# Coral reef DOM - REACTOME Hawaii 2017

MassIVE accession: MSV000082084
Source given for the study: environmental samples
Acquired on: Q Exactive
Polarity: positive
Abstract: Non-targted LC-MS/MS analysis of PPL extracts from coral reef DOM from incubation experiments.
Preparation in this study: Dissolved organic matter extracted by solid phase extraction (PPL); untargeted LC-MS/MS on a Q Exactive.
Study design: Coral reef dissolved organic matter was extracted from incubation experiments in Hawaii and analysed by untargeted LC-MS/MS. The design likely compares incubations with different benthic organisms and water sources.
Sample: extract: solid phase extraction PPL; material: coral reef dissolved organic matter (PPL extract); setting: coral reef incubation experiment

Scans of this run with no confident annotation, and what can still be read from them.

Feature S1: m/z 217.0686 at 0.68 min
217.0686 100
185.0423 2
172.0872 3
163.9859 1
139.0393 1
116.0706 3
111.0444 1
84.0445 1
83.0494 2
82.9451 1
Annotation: Fragments with one fitting formula: 84.0445 C4H6NO+. Commonly read as 84.0445 (glutamate or glutamine fragment), though other structures fit.

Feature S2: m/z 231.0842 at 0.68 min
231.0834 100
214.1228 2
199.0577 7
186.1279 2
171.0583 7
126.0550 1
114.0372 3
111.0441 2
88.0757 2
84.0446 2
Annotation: Fragments with one fitting formula: 126.0550 C6H8NO2+, 88.0757 C4H10NO+, 84.0446 C4H6NO+. Commonly read as 84.0446 (glutamate or glutamine fragment), though other structures fit.

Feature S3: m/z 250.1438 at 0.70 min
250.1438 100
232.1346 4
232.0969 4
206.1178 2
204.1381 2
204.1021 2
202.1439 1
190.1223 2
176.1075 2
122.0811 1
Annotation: No annotation.

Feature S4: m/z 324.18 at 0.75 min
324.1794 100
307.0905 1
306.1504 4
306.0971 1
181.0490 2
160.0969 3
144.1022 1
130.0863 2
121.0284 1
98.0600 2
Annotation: Fragments with one fitting formula: 160.0969 C7H14NO3+, 144.1022 C7H14NO2+, 130.0863 C6H12NO2+, 98.0600 C5H8NO+.

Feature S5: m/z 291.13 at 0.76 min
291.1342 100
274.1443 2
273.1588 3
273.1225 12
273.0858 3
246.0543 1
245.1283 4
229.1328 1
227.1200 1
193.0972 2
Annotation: Unknown.

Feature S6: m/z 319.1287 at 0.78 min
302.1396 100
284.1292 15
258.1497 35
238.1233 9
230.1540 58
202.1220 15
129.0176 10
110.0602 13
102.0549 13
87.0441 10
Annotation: Fragments with one fitting formula: 110.0602 C6H8NO+, 102.0549 C4H8NO2+, 87.0441 C4H7O2+.

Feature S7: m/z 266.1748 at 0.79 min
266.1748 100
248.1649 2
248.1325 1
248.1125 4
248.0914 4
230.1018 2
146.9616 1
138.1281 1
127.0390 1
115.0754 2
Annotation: Fragments with one fitting formula: 138.1281 C9H16N+, 127.0390 C6H7O3+, 115.0754 C6H11O2+.

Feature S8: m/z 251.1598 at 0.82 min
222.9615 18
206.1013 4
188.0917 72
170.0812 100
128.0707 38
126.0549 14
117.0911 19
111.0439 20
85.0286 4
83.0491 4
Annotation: Fragments with one fitting formula: 117.0911 C6H13O2+.
